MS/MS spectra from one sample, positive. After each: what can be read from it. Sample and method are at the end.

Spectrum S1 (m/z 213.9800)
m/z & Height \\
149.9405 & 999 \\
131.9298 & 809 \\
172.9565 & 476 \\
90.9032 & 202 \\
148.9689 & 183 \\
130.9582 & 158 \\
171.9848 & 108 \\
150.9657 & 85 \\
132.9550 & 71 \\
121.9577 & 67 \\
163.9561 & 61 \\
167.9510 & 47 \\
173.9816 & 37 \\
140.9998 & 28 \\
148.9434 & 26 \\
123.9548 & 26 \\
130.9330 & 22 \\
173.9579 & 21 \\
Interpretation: Likely inorganic or metal-containing ion. Observed at 7.6 min.

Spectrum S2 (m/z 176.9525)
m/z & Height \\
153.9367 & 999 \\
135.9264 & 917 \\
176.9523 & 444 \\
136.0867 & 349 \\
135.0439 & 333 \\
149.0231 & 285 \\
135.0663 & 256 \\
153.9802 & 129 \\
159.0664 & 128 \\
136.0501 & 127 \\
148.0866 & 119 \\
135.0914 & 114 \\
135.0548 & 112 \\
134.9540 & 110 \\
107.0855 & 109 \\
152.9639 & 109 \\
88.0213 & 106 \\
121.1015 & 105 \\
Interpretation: Not annotated. Observed at 7.7 min.

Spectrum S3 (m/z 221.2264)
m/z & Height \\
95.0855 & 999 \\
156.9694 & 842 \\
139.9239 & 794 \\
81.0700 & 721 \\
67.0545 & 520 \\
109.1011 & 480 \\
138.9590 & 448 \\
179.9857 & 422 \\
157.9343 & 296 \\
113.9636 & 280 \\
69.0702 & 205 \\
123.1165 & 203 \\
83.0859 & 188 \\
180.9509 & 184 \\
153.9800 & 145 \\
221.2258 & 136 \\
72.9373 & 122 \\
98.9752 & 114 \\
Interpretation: Ion formula C16H29+; adduct and structure open. Some main peaks are unassigned, so the spectrum may be mixed. Observed at 7.7 min.

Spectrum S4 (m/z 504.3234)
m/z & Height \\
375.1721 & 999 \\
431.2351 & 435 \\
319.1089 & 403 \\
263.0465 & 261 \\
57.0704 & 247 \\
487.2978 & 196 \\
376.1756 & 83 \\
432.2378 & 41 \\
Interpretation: Tentatively CC(C)(C)c1cc2c(c(C(C)(C)C)c1)OP(=O)(O)Oc1c(cc(C(C)(C)C)cc1C(C)(C)C)C2 (C29H43O4P, [M+NH4]+). Observed at 7.7 min.
Possible structures for C29H43O4P [M+NH4]+ (probability): 62% CC(C)(C)c1cc2c(c(C(C)(C)C)c1)OP(=O)(O)Oc1c(cc(C(C)(C)C)cc1C(C)(C)C)C2 | 38% not listed
Assigned peaks: m/z 57.0704 C4H9+ | m/z 263.0465 C13H12O4P+ | m/z 319.1089 C17H20O4P+ | m/z 375.1721 C21H28O4P+ | m/z 431.2351 C25H36O4P+ (C4H11N lost) | m/z 487.2978 C29H44O4P+ (NH3 lost)

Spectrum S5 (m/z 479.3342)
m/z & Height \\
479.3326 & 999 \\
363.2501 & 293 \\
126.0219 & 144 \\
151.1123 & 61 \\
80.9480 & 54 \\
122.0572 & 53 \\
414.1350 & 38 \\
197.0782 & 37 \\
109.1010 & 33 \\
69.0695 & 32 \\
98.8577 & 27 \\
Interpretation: Ion formula probably C26H48NaO6+. Observed at 7.7 min.
Possible structures for C26H48O6 [M+Na]+ (probability): 16% 4,7-di(hexanoyloxy)octyl hexanoate, CCCCCC(=O)OCCCC(CCC(C)OC(=O)CCCCC)OC(=O)CCCCC | 84% not listed
Assigned peaks: m/z 69.0695 C5H9+ | m/z 109.1010 C8H13+ | m/z 151.1123 C10H15O+ | m/z 197.0782 C8H14NaO4+ | m/z 363.2501 C20H36NaO4+ | m/z 479.3326 precursor

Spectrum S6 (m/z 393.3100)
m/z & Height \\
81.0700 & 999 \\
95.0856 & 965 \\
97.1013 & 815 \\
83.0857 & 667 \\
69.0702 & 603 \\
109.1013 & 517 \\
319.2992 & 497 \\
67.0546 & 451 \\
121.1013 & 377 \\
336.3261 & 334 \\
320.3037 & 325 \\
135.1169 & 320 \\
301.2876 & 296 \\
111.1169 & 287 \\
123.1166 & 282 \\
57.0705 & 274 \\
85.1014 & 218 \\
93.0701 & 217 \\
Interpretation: Small ions: 135.1169 C10H15+, 123.1166 C9H15+, 121.1013 C9H13+, 111.1169 C8H15+, 109.1013 C8H13+, 97.1013 C7H13+, 95.0856 C7H11+, 93.0701 C7H9+, 85.1014 C6H13+, 83.0857 C6H11+, 81.0700 C6H9+, 69.0702 C5H9+, 67.0546 C5H7+, 57.0705 C4H9+. Formula candidates: C23H41N2O3+ (score 0.44, explains 87%). Observed at 7.7 min.

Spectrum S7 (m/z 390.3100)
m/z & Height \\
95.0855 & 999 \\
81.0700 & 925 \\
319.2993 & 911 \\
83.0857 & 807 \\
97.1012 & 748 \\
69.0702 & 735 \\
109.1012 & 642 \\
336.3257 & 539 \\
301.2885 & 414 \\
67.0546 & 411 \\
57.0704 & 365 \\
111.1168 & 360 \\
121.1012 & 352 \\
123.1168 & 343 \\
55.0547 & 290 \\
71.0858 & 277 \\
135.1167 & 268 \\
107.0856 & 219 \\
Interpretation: Small ions: 135.1167 C10H15+, 123.1168 C9H15+, 121.1012 C9H13+, 111.1168 C8H15+, 109.1012 C8H13+, 107.0856 C8H11+, 97.1012 C7H13+, 95.0855 C7H11+, 83.0857 C6H11+, 81.0700 C6H9+, 71.0858 C5H11+, 69.0702 C5H9+, 67.0546 C5H7+, 57.0704 C4H9+, 55.0547 C4H7+. Observed at 7.7 min.

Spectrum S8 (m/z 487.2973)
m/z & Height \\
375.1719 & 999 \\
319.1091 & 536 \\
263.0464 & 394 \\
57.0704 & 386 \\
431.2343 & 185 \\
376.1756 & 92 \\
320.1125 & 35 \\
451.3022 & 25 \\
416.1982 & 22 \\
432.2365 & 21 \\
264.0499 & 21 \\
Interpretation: Tentatively CC(C)(C)c1cc2c(c(C(C)(C)C)c1)OP(=O)(O)Oc1c(cc(C(C)(C)C)cc1C(C)(C)C)C2 (C29H43O4P, [M+H]+). Class: Organic phosphoric acids and derivatives. Observed at 7.7 min.
Possible structures for C29H43O4P [M+H]+ (probability): 53% CC(C)(C)c1cc2c(c(C(C)(C)C)c1)OP(=O)(O)Oc1c(cc(C(C)(C)C)cc1C(C)(C)C)C2 | 4% CC(C)(C)c1ccc2c(C(C)(C)C)c1Cc1c(C(C)(C)C)ccc(c1C(C)(C)C)OP(=O)(O)O2 | 4% COP1(=O)Oc2c(cc(C(C)(C)C)cc2C(C)(C)C)-c2cc(C(C)(C)C)cc(C(C)(C)C)c2O1 | 4% CC(C)(C)c1cc2c(c(C(C)(C)C)c1)Cc1c(cc(C(C)(C)C)cc1C(C)(C)C)OP(=O)(O)O2 | 35% not listed
Assigned peaks: m/z 57.0704 C4H9+ | m/z 263.0464 C13H12O4P+ | m/z 319.1091 C17H20O4P+ | m/z 375.1719 C21H28O4P+ | m/z 431.2343 C25H36O4P+ (C4H8 lost)

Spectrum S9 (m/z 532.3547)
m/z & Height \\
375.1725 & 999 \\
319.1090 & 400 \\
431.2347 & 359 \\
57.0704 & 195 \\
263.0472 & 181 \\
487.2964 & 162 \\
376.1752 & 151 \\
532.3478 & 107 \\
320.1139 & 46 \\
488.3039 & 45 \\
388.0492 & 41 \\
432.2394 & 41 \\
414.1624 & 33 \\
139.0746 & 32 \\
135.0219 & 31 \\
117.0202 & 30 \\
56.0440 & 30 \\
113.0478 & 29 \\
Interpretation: Losses from the precursor: C2H7N to 487.2964. Small ions: 57.0704 C4H9+. Observed at 7.7 min.

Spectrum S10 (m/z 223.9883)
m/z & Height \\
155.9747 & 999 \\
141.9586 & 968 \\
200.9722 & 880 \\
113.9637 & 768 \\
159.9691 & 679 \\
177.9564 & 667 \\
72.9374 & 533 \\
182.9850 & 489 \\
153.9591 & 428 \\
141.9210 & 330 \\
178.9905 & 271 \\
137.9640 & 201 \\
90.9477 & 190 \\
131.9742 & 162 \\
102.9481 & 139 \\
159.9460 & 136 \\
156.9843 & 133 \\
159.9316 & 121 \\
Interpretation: Likely inorganic or metal-containing ion. Observed at 7.7 min.

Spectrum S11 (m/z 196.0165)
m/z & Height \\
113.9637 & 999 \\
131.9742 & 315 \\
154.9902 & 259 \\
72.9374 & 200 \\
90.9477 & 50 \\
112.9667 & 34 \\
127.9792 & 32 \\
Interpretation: Likely inorganic or metal-containing ion. Observed at 7.7 min.

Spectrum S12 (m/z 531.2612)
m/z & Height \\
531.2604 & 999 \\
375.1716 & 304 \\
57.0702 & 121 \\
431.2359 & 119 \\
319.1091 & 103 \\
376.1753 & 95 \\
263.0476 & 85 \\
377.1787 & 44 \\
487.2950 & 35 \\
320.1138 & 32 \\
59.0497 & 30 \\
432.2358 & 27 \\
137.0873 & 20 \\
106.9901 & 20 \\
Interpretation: Small ions: 59.0497 C3H7O+, 57.0702 C4H9+. Observed at 7.7 min.

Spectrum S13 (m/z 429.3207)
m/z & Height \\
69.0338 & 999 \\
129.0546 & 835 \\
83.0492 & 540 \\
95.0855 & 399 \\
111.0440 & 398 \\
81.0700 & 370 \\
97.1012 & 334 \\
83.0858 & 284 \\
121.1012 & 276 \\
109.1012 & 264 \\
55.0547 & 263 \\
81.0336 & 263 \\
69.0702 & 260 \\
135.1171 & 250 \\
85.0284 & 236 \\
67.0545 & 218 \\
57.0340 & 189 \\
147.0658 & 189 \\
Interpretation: [M+H]+ of C24H44O6; a weak lead is Sorbitan monooleate, CCCCCCCCC=CCCCCCCCC(=O)OCC(O)C1OCC(O)C1O or something close to it. Observed at 7.7 min.
Possible structures for C24H44O6 [M+H]+ (probability): 50% Sorbitan monooleate, CCCCCCCCC=CCCCCCCCC(=O)OCC(O)C1OCC(O)C1O | 5% CCCCCCCCC=CCCCCCCCC(=O)OC(CO)C1OCC(O)C1O | 45% not listed
Assigned peaks: m/z 55.0547 C4H7+ | m/z 57.0340 C3H5O+ | m/z 67.0545 C5H7+ | m/z 69.0338 C4H5O+ | m/z 69.0702 C5H9+ | m/z 81.0336 C5H5O+ | m/z 81.0700 C6H9+ | m/z 83.0492 C5H7O+ | m/z 83.0858 C6H11+ | m/z 85.0284 C4H5O2+ | m/z 95.0855 C7H11+ | m/z 97.1012 C7H13+ | m/z 109.1012 C8H13+ | m/z 111.0440 C6H7O2+ | m/z 121.1012 C9H13+ | m/z 129.0546 C6H9O3+ | m/z 135.1171 C10H15+ | m/z 147.0658 C6H11O4+

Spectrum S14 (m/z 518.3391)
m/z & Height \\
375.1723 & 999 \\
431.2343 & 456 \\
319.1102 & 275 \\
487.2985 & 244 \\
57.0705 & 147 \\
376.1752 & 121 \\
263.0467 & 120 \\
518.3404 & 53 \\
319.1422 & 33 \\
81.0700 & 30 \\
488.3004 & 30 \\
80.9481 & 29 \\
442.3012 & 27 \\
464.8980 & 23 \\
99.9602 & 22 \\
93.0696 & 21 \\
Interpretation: Losses from the precursor: CH5N to 487.2985. Formula candidates: C30H49NO4P+ (score 0.79, explains 75%). If right, neutral C30H48NO4P, [M+H]+. Assuming C30H49NO4P+: main product ions: 487.2985 C29H44O4P+, 431.2343 C25H36O4P+, 375.1723 C21H28O4P+, 319.1102 C17H20O4P+, 263.0467 C13H12O4P+, 57.0705 C4H9+. Observed at 7.8 min.

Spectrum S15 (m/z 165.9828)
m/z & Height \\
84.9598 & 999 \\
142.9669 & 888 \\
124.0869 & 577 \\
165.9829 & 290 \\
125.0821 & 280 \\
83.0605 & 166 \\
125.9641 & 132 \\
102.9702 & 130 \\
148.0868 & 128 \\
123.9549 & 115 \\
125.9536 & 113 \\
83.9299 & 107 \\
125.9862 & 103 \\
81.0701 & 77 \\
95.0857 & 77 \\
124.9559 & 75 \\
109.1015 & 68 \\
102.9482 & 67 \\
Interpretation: Likely inorganic or metal-containing ion. A better scan would help confirm this. Observed at 7.8 min.

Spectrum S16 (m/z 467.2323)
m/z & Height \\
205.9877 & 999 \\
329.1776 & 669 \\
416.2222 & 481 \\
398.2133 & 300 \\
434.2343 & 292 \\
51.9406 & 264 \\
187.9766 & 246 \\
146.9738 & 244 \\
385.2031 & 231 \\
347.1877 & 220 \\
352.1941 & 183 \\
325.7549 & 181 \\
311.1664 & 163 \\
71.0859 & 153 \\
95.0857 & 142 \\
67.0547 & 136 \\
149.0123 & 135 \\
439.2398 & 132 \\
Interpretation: Small ions: 95.0857 C7H11+, 71.0859 C5H11+, 67.0547 C5H7+. Observed at 7.8 min.

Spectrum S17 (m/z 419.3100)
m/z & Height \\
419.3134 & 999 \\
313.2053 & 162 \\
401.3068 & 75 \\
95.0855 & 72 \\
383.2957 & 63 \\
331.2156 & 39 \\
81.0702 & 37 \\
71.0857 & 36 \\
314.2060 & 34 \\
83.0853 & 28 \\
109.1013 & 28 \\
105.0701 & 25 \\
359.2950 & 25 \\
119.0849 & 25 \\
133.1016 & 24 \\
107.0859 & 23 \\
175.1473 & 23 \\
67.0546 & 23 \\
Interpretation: Small ions: 133.1016 C10H13+, 119.0849 C9H11+, 109.1013 C8H13+, 107.0859 C8H11+, 105.0701 C8H9+, 95.0855 C7H11+, 83.0853 C6H11+, 81.0702 C6H9+, 71.0857 C5H11+, 67.0546 C5H7+. Observed at 7.8 min.

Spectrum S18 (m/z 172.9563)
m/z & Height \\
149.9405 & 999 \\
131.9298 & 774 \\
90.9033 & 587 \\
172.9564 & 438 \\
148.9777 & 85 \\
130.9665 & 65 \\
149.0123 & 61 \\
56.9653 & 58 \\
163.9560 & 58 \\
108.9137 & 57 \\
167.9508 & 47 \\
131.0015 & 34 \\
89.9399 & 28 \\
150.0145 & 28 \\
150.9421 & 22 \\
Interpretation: Likely inorganic or metal-containing ion. Observed at 7.8 min.

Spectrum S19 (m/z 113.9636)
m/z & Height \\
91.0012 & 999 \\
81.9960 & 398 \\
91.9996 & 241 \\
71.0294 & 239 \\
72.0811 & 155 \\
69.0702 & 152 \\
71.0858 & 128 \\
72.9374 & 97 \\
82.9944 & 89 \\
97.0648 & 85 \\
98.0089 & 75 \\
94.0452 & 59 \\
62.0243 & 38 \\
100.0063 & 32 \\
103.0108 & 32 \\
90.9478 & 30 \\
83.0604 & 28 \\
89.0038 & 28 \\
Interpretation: Unassigned. Observed at 7.8 min.

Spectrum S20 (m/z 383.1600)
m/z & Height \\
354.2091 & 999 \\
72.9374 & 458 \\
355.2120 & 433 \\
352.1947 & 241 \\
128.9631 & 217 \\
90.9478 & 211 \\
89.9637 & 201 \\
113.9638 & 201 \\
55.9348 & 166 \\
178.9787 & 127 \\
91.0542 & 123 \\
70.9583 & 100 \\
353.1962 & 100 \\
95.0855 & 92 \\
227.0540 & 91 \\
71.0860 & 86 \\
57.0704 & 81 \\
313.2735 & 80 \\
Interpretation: Small ions: 95.0855 C7H11+, 91.0542 C7H7+, 71.0860 C5H11+, 57.0704 C4H9+. Observed at 7.8 min.

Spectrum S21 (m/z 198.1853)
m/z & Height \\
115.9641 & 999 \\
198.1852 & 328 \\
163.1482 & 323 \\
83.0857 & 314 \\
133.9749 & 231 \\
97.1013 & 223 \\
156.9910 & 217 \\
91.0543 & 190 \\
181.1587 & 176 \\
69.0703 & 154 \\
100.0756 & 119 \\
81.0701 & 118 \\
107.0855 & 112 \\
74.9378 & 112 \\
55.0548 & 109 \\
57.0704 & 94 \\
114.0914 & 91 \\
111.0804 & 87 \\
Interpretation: Ion formula C12H24NO+; adduct and structure open. Observed at 7.8 min.
Assigned peaks: m/z 55.0548 C4H7+ | m/z 57.0704 C4H9+ | m/z 69.0703 C5H9+ | m/z 81.0701 C6H9+ | m/z 83.0857 C6H11+ | m/z 91.0543 C7H7+ | m/z 97.1013 C7H13+ | m/z 100.0756 C5H10NO+ (C7H14 lost) | m/z 107.0855 C8H11+ (C4H13NO lost) | m/z 111.0804 C7H11O+ (C5H13N lost) | m/z 114.0914 C6H12NO+ (C6H12 lost) | m/z 163.1482 C12H19+ (H2O + NH3 lost) | m/z 181.1587 C12H21O+ (NH3 lost) | m/z 198.1852 precursor

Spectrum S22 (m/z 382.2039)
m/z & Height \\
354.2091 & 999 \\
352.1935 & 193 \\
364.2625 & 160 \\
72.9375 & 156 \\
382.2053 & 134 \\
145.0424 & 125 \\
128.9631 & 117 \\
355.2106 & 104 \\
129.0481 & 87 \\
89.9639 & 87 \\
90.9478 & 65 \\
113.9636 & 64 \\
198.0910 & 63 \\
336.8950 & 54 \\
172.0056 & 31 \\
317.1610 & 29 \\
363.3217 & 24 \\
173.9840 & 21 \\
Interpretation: Losses from the precursor: CO to 354.2091, CH2O to 352.1935. Formula candidates: C20H32NO4S+ (score 0.25, explains 39%). Observed at 7.8 min.

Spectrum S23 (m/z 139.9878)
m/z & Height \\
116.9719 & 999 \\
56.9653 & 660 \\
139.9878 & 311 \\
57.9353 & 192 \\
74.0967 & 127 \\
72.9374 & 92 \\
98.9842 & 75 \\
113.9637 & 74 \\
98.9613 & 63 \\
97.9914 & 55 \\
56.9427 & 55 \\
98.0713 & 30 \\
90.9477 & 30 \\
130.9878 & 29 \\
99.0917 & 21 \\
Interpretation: Likely inorganic or metal-containing ion. Observed at 7.8 min.

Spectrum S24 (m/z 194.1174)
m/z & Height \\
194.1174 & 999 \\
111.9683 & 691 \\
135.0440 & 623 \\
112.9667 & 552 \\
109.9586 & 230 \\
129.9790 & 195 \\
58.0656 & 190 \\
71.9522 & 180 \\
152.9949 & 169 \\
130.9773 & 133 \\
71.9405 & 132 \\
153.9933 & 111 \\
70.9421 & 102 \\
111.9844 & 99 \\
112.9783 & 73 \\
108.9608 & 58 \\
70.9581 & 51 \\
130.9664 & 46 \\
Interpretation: Ion formula C11H16NO2+; adduct and structure open. A better scan would help confirm this. Some main peaks are unassigned, so the spectrum may be mixed. Observed at 7.8 min.

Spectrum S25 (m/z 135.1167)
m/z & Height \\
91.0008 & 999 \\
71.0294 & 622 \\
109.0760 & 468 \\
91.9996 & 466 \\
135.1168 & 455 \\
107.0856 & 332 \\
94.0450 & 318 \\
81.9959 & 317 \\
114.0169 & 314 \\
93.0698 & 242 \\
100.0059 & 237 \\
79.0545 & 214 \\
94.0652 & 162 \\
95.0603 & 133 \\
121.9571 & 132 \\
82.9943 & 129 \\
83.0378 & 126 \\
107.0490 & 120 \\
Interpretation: Ion formula probably C10H15+. Some main peaks are unassigned, so the spectrum may be mixed. Observed at 7.8 min.

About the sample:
Source: Mus musculus
MS platform: Q Exactive
Sample: strain: C57BL/6N; method: C18 reverse phase, positive mode, Q Exactive; material: serum; treatment: sleep deprivation; extract: methanol-water (4:1)
Study: ONR Primary - plasma
